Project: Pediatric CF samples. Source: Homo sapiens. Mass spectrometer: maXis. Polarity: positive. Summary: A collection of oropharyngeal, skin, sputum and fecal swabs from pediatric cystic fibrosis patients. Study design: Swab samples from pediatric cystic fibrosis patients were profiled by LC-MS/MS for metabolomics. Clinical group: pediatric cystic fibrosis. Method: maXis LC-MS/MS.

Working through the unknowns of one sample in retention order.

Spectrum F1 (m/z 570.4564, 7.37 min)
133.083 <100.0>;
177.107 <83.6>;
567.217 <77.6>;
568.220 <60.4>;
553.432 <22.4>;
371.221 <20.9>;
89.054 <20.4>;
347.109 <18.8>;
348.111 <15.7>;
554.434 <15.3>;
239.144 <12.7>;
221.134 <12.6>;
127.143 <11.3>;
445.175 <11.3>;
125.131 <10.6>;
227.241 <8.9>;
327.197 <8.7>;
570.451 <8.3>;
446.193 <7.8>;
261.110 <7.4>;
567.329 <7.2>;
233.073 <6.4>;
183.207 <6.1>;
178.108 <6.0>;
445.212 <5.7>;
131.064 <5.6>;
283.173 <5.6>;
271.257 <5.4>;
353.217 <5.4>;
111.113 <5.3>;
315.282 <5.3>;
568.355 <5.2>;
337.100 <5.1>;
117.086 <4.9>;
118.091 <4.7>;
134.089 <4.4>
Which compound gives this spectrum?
Tentative composition C29H64NO9+. A better scan would help confirm this. Much of the strong signal is not assigned to this ion.

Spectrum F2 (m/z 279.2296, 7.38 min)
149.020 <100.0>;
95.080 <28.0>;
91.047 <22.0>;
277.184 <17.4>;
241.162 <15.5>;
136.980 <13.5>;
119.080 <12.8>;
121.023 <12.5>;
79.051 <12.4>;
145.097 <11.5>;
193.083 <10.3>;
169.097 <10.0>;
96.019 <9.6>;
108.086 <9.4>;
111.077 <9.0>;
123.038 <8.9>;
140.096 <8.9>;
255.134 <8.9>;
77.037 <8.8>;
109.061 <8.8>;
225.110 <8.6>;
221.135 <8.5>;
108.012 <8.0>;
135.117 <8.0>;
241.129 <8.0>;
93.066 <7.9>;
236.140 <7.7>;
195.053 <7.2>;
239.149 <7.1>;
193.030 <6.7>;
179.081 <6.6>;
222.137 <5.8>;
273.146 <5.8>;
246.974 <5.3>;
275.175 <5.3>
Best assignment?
Tentative composition C18H31O2+. A better scan would help confirm this. Much of the strong signal is not assigned to this ion.

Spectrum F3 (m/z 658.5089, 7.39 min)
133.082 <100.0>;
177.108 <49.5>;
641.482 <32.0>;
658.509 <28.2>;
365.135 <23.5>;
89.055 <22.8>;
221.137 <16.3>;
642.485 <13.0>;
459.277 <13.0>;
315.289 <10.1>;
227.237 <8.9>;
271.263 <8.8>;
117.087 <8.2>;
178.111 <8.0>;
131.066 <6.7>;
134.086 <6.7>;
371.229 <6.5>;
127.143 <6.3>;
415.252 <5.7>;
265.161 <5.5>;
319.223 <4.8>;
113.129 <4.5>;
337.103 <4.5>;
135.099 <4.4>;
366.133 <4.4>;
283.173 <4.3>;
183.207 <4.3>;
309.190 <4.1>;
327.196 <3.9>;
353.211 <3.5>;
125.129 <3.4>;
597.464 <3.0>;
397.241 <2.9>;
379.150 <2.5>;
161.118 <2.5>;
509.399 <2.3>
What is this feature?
The ion is C33H72NO11+. A better scan would help confirm this. Much of the strong signal is not assigned to this ion.

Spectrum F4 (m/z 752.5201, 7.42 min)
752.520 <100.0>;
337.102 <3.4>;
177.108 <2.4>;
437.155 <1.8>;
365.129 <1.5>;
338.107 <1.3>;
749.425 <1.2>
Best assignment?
Tentative composition C42H75NO8P+. A better scan would help confirm this.

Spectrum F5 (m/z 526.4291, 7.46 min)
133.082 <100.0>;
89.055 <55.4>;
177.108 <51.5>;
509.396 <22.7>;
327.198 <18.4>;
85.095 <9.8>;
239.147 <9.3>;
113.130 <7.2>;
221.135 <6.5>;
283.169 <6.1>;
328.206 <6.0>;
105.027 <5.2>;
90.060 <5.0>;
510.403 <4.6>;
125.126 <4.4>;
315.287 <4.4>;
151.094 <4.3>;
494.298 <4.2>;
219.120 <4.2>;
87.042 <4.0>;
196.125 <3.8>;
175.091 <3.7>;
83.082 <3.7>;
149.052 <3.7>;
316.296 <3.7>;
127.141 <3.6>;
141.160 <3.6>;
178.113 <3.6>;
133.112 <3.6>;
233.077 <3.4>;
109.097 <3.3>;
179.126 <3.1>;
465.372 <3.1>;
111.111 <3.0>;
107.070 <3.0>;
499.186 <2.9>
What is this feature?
Tentative composition C27H60NO8+. A better scan would help confirm this. Much of the strong signal is not assigned to this ion.

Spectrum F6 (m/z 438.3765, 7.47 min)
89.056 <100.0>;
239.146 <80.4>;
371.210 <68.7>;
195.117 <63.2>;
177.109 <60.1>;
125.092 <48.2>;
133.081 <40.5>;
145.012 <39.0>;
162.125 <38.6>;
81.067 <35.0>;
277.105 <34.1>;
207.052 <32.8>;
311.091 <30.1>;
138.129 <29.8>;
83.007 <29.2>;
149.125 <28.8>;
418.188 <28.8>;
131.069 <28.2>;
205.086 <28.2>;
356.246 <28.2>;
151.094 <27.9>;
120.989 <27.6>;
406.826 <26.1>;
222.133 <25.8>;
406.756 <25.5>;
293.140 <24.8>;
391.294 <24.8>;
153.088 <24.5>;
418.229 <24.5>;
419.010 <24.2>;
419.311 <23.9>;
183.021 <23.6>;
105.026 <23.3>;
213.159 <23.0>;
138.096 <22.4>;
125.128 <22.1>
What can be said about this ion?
Tentative composition C23H52NO6+. A better scan would help confirm this. Much of the strong signal is not assigned to this ion.

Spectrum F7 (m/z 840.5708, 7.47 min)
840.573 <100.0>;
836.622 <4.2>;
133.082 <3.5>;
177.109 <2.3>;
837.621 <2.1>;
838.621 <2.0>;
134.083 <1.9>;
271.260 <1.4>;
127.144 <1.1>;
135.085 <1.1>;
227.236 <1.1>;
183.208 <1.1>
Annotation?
Tentative composition C46H83NO10P+. A better scan would help confirm this.

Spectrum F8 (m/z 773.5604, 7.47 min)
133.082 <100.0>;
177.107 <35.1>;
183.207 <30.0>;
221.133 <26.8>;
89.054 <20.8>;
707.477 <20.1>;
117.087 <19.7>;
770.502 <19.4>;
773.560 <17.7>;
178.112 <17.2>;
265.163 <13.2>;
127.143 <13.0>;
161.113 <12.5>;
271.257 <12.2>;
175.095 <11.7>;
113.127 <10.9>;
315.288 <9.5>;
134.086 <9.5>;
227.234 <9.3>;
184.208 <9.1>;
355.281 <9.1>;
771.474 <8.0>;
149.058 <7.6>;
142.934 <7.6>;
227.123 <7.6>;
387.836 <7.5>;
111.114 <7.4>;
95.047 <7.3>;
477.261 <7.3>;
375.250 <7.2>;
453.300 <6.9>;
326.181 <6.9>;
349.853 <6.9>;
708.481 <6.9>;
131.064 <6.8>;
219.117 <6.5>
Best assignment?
Tentative composition C39H81O14+. Much of the strong signal is not assigned to this ion.

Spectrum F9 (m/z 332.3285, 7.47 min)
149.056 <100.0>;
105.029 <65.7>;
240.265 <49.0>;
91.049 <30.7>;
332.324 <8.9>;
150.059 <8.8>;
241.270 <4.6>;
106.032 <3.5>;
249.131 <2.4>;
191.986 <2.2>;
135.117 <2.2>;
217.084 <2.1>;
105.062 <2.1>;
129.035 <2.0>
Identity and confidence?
Tentative composition C23H42N+. A better scan would help confirm this. Much of the strong signal is not assigned to this ion.

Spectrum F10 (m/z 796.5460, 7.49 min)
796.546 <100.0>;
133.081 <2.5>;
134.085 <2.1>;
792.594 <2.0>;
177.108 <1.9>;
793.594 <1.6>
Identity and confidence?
Tentative composition C44H79NO9P+. A better scan would help confirm this.

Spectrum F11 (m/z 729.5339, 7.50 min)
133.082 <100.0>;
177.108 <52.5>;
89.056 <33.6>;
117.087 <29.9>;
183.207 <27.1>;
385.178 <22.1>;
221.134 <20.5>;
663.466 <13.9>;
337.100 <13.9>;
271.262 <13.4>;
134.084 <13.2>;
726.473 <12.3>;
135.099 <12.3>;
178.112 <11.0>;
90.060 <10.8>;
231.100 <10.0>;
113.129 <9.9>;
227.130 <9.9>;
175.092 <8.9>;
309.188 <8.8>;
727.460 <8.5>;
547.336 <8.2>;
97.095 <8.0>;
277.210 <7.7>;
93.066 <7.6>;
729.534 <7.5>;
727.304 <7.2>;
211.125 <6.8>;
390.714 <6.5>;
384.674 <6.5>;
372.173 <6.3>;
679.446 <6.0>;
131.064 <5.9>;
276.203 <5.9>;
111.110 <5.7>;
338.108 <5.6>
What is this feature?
Tentative composition C37H77O13+. A better scan would help confirm this. Much of the strong signal is not assigned to this ion.

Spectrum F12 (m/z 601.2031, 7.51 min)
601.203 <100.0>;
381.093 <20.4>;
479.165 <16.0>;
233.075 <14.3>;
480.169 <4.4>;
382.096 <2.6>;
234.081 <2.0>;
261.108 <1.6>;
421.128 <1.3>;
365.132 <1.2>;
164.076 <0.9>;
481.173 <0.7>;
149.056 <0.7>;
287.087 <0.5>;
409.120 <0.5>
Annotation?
Tentative composition C32H34NaO10+. A better scan would help confirm this. Confidence 0.78.
Annotated peaks: 601.203: C32H34NaO10+ (precursor); 479.165: C25H28NaO8+ (C7H6O2 lost); 421.128: C24H21O7+ (C8H13NaO3 lost); 381.093: C19H18NaO7+; 365.132: C29H17+; 261.108: C13H18NaO4+

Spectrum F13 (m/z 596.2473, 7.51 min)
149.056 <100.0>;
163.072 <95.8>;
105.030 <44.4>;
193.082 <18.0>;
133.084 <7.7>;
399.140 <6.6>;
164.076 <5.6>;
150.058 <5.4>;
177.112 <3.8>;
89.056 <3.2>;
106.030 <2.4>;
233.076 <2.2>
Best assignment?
Tentative composition C32H38NO10+. Another ion of the same compound would help confirm this. Much of the strong signal is not assigned to this ion.

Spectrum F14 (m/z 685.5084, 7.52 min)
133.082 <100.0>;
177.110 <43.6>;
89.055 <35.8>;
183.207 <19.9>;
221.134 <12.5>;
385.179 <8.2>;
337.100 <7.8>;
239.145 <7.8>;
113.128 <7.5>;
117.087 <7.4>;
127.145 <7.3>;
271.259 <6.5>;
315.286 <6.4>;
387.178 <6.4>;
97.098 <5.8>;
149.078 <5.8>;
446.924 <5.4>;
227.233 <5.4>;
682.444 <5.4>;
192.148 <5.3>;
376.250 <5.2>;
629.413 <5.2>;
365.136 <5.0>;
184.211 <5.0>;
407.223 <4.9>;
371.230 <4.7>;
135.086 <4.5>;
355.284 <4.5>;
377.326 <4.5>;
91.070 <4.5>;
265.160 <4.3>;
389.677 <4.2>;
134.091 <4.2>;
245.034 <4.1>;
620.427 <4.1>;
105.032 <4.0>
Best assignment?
Tentative composition C35H73O12+. Much of the strong signal is not assigned to this ion.

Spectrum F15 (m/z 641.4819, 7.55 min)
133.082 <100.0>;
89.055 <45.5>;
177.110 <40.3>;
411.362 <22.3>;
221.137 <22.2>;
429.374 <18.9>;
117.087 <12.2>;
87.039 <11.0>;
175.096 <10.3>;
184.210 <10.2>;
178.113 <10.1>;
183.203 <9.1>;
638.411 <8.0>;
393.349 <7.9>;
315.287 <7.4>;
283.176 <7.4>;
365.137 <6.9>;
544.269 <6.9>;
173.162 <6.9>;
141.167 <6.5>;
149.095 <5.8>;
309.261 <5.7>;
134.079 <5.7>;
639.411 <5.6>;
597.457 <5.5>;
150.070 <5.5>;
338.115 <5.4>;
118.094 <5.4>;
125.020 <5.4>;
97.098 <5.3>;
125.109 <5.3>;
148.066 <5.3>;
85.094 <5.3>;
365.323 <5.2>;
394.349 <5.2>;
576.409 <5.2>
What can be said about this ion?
C33H69O11+; most likely C33H68O11 as [M+H]+. No structure assigned. Much of the strong signal is not assigned to this ion.

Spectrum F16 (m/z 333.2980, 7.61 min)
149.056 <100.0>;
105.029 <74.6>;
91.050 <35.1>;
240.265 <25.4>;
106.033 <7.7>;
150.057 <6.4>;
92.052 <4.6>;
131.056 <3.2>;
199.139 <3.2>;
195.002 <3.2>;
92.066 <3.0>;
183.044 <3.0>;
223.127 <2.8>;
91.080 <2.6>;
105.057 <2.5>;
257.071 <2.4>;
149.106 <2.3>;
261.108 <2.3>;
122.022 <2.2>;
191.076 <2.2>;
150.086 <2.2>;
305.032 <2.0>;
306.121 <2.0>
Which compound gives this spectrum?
Tentative composition C19H41O4+. A better scan would help confirm this. Much of the strong signal is not assigned to this ion.
